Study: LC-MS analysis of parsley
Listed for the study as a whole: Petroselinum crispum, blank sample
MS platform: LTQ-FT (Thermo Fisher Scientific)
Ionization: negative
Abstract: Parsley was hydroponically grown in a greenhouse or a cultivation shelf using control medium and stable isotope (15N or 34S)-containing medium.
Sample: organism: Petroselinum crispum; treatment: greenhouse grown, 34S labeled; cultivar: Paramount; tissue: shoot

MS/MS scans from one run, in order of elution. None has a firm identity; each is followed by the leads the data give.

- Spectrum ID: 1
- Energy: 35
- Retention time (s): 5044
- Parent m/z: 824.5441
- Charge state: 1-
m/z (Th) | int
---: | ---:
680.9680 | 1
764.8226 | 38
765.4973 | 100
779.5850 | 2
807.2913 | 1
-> Likely the lipid PC 36:5 (C44H78NO8P, [M+HCOO]-).
Annotated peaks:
  m/z 765.4973 C42H72NO9P-•

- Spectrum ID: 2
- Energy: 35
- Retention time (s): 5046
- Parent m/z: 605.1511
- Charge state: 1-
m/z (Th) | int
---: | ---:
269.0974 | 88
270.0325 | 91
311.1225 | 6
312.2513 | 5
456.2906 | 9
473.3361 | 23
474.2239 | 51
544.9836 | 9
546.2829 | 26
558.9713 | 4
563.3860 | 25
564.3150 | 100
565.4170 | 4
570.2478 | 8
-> Ion formula probably C28H29O15-. Much of the strong signal is not assigned to this ion.

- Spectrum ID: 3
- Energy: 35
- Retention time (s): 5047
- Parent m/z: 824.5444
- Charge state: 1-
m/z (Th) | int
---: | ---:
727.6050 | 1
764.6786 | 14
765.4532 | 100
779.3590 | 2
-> Ion formula probably C45H79NO10P-.

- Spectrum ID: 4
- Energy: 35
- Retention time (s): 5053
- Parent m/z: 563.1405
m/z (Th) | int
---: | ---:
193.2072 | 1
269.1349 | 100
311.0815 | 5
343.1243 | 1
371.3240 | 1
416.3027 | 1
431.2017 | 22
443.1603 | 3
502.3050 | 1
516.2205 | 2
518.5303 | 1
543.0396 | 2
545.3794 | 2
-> Ion formula C26H27O14-; adduct and structure open. A better scan would help confirm this.

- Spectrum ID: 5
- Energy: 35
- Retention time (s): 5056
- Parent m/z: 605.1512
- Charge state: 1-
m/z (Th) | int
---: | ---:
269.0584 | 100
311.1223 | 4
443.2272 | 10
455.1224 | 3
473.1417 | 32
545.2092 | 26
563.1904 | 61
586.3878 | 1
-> Ion formula probably C28H29O15-. A better scan would help confirm this.

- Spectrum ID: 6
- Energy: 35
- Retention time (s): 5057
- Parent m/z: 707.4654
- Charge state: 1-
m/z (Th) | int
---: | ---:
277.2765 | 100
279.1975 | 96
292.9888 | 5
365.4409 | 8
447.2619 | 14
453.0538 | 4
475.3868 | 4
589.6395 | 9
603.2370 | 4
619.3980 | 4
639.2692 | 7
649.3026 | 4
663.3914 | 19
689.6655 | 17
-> Tentative formulas, best first: C42H63N2O7- 0.12. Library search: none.

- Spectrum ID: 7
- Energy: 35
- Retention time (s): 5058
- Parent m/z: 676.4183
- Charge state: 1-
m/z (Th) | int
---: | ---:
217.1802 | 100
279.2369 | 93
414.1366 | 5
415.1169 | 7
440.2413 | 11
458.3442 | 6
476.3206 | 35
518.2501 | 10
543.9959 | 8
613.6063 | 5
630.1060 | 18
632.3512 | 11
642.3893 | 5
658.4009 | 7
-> Tentatively the lipid PE 28:2 (C33H62NO8P, [M+HCOO]-).

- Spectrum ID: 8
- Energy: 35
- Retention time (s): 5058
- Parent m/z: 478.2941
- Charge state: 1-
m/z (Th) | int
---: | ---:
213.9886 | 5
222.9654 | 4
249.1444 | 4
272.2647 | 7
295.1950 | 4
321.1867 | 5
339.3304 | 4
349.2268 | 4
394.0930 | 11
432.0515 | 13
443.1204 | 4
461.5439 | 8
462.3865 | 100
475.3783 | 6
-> Ion formula probably C23H45NO7P-. Much of the strong signal is not assigned to this ion.

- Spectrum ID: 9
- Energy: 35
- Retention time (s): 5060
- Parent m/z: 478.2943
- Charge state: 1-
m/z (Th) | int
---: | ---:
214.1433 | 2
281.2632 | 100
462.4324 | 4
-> Ion formula probably C23H45NO7P-. A better scan would help confirm this.

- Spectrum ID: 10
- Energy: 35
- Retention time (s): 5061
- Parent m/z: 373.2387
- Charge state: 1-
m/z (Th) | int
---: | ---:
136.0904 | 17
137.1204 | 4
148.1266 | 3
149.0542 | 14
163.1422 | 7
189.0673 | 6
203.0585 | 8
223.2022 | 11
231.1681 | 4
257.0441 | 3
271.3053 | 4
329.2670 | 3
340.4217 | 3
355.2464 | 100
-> Ion formula probably C23H33O4-. A better scan would help confirm this. Much of the strong signal is not assigned to this ion.

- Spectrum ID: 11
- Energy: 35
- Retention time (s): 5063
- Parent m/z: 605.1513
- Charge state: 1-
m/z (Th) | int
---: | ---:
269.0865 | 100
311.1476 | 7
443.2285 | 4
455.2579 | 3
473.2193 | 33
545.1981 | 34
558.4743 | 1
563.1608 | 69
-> Ion formula C28H29O15-; adduct and structure open. A better scan would help confirm this. Much of the strong signal is not assigned to this ion.

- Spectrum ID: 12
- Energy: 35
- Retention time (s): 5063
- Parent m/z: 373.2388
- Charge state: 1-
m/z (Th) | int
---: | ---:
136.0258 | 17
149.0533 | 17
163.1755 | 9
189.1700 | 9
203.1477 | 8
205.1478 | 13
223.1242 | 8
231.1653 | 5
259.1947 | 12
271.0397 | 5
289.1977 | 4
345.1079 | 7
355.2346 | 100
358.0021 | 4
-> Ion formula probably C23H33O4-. Much of the strong signal is not assigned to this ion.

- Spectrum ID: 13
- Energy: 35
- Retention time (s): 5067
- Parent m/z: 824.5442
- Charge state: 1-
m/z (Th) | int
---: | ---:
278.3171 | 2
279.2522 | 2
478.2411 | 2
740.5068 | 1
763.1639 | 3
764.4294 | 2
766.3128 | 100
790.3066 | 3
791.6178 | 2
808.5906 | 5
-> Ion formula probably C45H79NO10P-. Much of the strong signal is not assigned to this ion.

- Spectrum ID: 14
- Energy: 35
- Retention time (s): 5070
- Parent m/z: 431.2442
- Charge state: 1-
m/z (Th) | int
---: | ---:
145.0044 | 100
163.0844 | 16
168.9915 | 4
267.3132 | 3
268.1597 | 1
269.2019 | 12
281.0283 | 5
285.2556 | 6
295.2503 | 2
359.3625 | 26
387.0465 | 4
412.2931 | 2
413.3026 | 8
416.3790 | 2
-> Ion formula C25H35O6-; adduct and structure open. A better scan would help confirm this. Much of the strong signal is not assigned to this ion.

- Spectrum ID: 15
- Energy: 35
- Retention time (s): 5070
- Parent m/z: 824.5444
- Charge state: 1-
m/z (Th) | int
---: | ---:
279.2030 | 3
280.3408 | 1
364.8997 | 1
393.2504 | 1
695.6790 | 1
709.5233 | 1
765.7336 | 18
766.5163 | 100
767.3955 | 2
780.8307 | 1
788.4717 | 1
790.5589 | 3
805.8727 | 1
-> Ion formula probably C45H79NO10P-. A better scan would help confirm this.
Annotated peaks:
  m/z 766.5163 C43H75O9P-•

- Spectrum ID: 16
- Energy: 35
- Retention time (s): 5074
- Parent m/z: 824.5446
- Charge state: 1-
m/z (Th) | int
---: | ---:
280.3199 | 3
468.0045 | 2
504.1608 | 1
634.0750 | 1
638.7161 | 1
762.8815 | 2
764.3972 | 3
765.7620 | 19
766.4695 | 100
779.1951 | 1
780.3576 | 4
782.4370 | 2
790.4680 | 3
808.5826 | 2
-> Ion formula probably C45H79NO10P-.
Annotated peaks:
  m/z 766.4695 C41H69NO10P-

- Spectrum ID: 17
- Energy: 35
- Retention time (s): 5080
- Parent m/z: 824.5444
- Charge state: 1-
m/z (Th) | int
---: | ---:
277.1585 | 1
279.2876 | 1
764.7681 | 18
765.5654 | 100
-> Ion formula probably C45H79NO10P-. Much of the strong signal is not assigned to this ion.

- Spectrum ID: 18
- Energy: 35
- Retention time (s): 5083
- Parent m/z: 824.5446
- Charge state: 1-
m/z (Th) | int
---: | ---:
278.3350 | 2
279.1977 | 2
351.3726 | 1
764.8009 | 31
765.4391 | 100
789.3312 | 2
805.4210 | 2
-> Ion formula probably C45H79NO10P-. Much of the strong signal is not assigned to this ion.

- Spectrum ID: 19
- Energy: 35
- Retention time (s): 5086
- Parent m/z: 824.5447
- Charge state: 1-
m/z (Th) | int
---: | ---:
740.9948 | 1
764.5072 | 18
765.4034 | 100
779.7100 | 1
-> Ion formula probably C45H79NO10P-. Much of the strong signal is not assigned to this ion.

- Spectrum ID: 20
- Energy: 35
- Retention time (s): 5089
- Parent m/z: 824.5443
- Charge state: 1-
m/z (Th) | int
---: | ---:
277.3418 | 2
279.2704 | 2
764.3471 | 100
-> Ion formula probably C45H79NO10P-. A better scan would help confirm this. Much of the strong signal is not assigned to this ion.

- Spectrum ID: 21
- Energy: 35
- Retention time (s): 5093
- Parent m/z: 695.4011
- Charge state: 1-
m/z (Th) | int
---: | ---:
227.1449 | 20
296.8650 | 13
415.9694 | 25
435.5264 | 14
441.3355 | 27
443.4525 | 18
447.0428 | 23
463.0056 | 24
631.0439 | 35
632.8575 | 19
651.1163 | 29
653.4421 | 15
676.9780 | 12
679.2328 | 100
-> Ion formula probably C37H59O12-. Much of the strong signal is not assigned to this ion.

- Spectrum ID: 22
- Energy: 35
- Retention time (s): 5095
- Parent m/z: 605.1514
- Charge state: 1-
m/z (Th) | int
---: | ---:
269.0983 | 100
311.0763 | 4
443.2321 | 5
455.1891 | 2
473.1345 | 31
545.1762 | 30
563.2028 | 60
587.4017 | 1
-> Ion formula probably C28H29O15-. A better scan would help confirm this.

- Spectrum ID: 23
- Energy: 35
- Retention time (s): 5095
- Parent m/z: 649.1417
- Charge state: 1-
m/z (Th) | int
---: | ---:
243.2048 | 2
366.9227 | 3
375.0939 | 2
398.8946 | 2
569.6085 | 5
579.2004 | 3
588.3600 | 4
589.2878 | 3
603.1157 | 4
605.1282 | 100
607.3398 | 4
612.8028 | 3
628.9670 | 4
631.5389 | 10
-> Ion formula probably C29H29O17-. A better scan would help confirm this. Much of the strong signal is not assigned to this ion.

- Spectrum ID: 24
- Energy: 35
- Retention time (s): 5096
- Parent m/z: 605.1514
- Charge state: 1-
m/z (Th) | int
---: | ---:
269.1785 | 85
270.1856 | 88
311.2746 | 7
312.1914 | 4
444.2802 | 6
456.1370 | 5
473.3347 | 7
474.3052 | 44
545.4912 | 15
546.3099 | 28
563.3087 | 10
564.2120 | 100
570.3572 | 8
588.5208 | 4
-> Ion formula probably C28H29O15-. A better scan would help confirm this. Much of the strong signal is not assigned to this ion.

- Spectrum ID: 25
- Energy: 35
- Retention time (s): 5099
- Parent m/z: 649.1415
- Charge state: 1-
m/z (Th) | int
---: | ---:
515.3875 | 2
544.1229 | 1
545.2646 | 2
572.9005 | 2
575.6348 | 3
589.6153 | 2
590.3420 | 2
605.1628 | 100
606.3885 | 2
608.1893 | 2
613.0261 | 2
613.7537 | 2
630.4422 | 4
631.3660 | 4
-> Ion formula probably C29H29O17-. A better scan would help confirm this. Much of the strong signal is not assigned to this ion.

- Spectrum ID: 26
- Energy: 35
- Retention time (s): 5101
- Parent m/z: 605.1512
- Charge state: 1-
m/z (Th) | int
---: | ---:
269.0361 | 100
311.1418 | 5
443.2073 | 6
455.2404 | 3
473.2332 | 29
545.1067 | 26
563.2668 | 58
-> Ion formula probably C28H29O15-. A better scan would help confirm this. Much of the strong signal is not assigned to this ion.

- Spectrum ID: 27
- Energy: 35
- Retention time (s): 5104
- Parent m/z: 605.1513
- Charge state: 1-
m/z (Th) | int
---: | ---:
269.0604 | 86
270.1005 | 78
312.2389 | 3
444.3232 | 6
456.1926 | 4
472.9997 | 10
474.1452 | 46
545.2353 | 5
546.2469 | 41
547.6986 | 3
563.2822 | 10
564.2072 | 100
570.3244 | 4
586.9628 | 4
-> Ion formula probably C28H29O15-. Much of the strong signal is not assigned to this ion.

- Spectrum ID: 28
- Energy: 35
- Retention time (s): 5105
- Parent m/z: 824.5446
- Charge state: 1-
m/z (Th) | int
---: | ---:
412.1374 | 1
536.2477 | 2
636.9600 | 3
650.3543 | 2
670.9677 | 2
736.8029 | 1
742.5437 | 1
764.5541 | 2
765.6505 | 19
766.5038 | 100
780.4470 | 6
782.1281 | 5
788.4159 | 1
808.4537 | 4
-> Tentatively the lipid PE O-38:6;O (C43H76NO8P, [M+CH3COO]-). A better scan would help confirm this.
Annotated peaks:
  m/z 766.5038 C42H73NO9P-

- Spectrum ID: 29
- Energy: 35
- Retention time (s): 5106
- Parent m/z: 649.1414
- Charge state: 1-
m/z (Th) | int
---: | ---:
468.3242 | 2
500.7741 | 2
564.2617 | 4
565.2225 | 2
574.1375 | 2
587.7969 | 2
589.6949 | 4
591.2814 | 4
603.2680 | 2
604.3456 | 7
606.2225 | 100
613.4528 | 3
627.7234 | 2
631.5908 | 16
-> Ion formula probably C29H29O17-. A better scan would help confirm this. Much of the strong signal is not assigned to this ion.
